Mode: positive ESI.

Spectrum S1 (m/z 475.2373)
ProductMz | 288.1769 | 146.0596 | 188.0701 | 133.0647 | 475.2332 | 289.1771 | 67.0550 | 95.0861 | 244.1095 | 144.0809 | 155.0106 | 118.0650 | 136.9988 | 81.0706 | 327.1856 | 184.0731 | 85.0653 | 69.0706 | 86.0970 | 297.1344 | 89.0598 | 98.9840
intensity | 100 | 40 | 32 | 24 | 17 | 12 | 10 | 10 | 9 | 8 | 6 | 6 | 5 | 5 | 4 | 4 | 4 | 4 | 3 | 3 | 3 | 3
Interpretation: By mass alone: 144.0809 C10H10N+, 95.0861 C7H11+, 67.0550 C5H7+.

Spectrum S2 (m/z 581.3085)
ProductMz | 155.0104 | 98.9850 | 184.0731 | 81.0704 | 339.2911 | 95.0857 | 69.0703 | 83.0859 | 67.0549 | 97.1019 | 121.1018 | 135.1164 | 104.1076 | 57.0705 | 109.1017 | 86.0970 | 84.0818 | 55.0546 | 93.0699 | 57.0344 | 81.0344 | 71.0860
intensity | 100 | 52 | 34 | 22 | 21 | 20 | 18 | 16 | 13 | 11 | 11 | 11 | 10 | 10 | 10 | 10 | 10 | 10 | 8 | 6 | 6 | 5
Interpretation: By mass alone: 121.1018 C9H13+, 109.1017 C8H13+, 104.1076 C5H14NO+, 97.1019 C7H13+, 95.0857 C7H11+, 93.0699 C7H9+, 86.0970 C5H12N+, 83.0859 C6H11+, 81.0704 C6H9+, 81.0344 C5H5O+, 69.0703 C5H9+, 67.0549 C5H7+, 57.0705 C4H9+, 55.0546 C4H7+.

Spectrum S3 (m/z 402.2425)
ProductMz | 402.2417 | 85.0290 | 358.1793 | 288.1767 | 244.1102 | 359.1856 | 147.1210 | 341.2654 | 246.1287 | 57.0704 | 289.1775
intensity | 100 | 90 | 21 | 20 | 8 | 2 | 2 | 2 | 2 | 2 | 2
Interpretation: Tentative formulas, best first: C27H32NO2+ (score 0.59, explains 62%). Under C27H32NO2+: fragment formulas: 288.1767 C21H22N+, 85.0290 C4H5O2+.

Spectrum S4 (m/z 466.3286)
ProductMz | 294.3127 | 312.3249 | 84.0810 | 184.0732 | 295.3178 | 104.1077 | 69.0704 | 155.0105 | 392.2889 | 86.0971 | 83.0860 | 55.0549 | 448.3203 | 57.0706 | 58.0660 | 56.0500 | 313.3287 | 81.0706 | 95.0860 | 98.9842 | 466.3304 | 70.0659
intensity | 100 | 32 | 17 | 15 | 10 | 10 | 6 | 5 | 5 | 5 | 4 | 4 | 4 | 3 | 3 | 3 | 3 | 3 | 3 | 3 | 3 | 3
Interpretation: Likely formula C23H48NO6P ([M+H]+, ion C23H49NO6P+).

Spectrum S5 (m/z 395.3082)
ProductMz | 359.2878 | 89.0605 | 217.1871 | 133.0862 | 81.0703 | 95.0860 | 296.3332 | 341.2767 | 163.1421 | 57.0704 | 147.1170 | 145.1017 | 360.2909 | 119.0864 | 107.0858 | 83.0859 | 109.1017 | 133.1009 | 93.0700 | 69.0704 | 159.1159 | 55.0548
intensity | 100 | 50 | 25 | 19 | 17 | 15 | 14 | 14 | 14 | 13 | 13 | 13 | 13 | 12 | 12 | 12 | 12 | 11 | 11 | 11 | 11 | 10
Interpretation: Mass differences fit 2 H2O to 359.2878. By mass alone: 147.1170 C11H15+, 145.1017 C11H13+, 133.0862 C6H13O3+, 119.0864 C9H11+, 109.1017 C8H13+, 107.0858 C8H11+, 95.0860 C7H11+, 93.0700 C7H9+, 89.0605 C4H9O2+, 83.0859 C6H11+, 81.0703 C6H9+, 69.0704 C5H9+, 57.0704 C4H9+, 55.0548 C4H7+.

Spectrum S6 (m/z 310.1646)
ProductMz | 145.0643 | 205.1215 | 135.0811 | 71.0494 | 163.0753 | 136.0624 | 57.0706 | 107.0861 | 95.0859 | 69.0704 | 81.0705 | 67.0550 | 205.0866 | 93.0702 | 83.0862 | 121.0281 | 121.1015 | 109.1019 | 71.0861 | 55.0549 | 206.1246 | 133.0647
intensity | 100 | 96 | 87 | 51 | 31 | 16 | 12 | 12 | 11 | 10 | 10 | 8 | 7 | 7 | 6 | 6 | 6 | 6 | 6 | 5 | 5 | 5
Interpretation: Likely formula C16H20O5 ([M+NH4]+, ion C16H24NO5+).

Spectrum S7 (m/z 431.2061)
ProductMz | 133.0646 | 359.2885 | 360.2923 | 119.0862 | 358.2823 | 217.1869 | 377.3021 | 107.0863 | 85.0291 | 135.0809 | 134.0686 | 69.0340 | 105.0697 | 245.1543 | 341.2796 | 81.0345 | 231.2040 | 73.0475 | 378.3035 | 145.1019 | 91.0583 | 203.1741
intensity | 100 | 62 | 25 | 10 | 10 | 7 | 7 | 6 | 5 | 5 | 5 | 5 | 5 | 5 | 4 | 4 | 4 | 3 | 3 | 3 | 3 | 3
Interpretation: Likely formula C24H30O7 ([M+H]+, ion C24H31O7+). Estimated probability 0.73.
Peak formulas, by exact mass: 69.0340 = C4H5O+; 85.0291 = C4H5O2+; 105.0697 = C8H9+; 107.0863 = C8H11+; 119.0862 = C9H11+; 133.0646 = C9H9O+; 135.0809 = C9H11O+; 245.1543 = C16H21O2+

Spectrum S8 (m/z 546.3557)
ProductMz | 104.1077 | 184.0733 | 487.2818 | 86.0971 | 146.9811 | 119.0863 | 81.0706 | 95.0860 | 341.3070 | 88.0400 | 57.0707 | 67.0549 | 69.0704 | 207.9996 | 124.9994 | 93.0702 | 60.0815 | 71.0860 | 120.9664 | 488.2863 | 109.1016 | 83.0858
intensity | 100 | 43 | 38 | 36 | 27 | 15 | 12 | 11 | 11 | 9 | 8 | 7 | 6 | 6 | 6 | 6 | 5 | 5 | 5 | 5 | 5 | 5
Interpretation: Ion formula probably C28H53NO7P+. The call may need more than this one scan. Estimated probability 0.56.
Peak formulas, by exact mass: 57.0707 = C4H9+; 60.0815 = C3H10N+; 67.0549 = C5H7+; 69.0704 = C5H9+; 71.0860 = C5H11+; 81.0706 = C6H9+; 83.0858 = C6H11+; 86.0971 = C5H12N+; 88.0400 = C3H6NO2+; 93.0702 = C7H9+; 95.0860 = C7H11+; 104.1077 = C5H14NO+; 109.1016 = C8H13+; 119.0863 = C9H11+; 124.9994 = C2H6O4P+; 184.0733 = C5H15NO4P+; 341.3070 = C21H41O3+

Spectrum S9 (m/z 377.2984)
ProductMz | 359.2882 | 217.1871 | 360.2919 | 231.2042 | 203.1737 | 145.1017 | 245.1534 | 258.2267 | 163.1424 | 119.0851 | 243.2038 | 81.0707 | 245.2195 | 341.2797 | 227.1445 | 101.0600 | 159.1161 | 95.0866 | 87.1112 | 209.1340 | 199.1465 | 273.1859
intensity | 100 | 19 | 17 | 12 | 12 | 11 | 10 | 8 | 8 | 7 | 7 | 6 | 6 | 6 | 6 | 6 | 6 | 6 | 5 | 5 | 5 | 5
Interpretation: By mass alone: 145.1017 C11H13+, 101.0600 C5H9O2+, 81.0707 C6H9+.

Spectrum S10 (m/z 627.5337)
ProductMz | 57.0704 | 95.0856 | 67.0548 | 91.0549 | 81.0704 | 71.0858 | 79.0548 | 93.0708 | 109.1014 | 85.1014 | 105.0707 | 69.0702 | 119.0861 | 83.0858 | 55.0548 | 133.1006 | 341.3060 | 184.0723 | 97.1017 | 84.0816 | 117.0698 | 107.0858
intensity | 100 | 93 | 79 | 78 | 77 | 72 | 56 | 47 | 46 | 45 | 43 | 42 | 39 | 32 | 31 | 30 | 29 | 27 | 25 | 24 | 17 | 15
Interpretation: By mass alone: 119.0861 C9H11+, 117.0698 C9H9+, 109.1014 C8H13+, 107.0858 C8H11+, 105.0707 C8H9+, 97.1017 C7H13+, 95.0856 C7H11+, 93.0708 C7H9+, 91.0549 C7H7+, 85.1014 C6H13+, 84.0816 C5H10N+, 83.0858 C6H11+, 81.0704 C6H9+, 79.0548 C6H7+, 71.0858 C5H11+, 69.0702 C5H9+, 67.0548 C5H7+, 57.0704 C4H9+, 55.0548 C4H7+.

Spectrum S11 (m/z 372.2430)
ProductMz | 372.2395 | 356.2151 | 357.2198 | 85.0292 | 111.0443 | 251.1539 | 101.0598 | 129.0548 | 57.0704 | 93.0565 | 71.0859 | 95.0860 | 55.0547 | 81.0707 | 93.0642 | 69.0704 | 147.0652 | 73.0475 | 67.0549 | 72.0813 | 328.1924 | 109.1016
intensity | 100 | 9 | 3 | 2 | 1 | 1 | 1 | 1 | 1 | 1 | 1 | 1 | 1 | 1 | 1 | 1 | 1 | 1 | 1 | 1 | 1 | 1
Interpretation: By mass alone: 129.0548 C6H9O3+, 111.0443 C6H7O2+, 109.1016 C8H13+, 101.0598 C5H9O2+, 95.0860 C7H11+, 85.0292 C4H5O2+, 81.0707 C6H9+, 72.0813 C4H10N+, 71.0859 C5H11+, 69.0704 C5H9+, 67.0549 C5H7+, 57.0704 C4H9+, 55.0547 C4H7+.

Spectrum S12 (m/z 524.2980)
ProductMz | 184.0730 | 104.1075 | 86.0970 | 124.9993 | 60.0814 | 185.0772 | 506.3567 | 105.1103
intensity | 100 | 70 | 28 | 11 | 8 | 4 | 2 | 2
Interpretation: Tentatively the lipid PC 16:1;O (C24H46NO9P, [M+H]+). Estimated probability 0.70.
Peak formulas, by exact mass: 60.0814 = C3H10N+; 86.0970 = C5H12N+; 104.1075 = C5H14NO+; 184.0730 = C9H12O4+•

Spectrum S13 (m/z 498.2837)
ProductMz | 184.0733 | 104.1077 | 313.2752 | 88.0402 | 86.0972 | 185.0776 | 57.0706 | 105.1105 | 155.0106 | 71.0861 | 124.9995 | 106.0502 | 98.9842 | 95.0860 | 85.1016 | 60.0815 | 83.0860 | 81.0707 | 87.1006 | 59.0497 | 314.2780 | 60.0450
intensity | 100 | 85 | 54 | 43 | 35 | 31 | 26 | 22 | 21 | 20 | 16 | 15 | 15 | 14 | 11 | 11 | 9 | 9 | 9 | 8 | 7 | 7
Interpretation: Tentatively the lipid LPS 16:0 (C22H44NO9P, [M+H]+). Estimated probability 0.55.
Peak formulas, by exact mass: 57.0706 = C4H9+; 59.0497 = C3H7O+; 60.0450 = C2H6NO+; 60.0815 = C3H10N+; 71.0861 = C5H11+; 81.0707 = C6H9+; 83.0860 = C6H11+; 85.1016 = C6H13+; 86.0972 = C5H12N+; 88.0402 = C3H6NO2+; 95.0860 = C7H11+; 98.9842 = H4O4P+; 104.1077 = C5H14NO+; 106.0502 = C3H8NO3+; 124.9995 = C2H6O4P+; 155.0106 = C3H8O5P+; 184.0733 = C5H15NO4P+; 313.2752 = C19H37O3+

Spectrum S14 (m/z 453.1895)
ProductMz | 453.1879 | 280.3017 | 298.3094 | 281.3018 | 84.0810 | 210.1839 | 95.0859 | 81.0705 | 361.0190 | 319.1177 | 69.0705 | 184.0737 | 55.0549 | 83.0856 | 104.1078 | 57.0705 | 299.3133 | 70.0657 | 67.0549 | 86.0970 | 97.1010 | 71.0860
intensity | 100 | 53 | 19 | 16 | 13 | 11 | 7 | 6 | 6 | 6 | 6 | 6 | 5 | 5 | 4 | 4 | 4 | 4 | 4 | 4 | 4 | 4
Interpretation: By mass alone: 104.1078 C5H14NO+, 97.1010 C7H13+, 95.0859 C7H11+, 86.0970 C5H12N+, 84.0810 C5H10N+, 83.0856 C6H11+, 81.0705 C6H9+, 71.0860 C5H11+, 70.0657 C4H8N+, 69.0705 C5H9+, 67.0549 C5H7+, 57.0705 C4H9+, 55.0549 C4H7+.

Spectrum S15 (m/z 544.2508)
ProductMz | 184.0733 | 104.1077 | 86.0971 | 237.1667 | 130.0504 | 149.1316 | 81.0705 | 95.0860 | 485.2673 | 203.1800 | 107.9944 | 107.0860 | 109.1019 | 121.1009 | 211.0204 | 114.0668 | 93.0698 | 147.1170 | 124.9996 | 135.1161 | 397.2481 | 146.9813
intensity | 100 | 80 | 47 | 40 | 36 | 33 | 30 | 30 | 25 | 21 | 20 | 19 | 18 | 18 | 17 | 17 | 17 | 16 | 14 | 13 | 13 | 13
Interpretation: By mass alone: 147.1170 C11H15+, 130.0504 C5H8NO3+, 114.0668 C4H8N3O+, 109.1019 C8H13+, 107.0860 C8H11+, 104.1077 C5H14NO+, 95.0860 C7H11+, 93.0698 C7H9+, 86.0971 C5H12N+, 81.0705 C6H9+.

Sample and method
Source given for the study: Rattus norvegicus
MS platform: Thermo Q Exactive HF-X Orbitrap
Preparation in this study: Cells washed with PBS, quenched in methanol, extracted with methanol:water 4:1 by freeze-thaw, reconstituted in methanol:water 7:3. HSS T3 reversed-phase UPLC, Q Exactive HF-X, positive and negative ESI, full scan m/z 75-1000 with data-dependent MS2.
Sample metadata: method: positive ion mode, reversed phase HSS T3; material: Rat H9C2 cell line; chromatography: Reversed phase; ACQUITY UPLC HSS T3 (100 x 2.1mm,1.8um)
Data set: The metabolic effects of succinylation and desuccinylation of HADHB at lysine 292
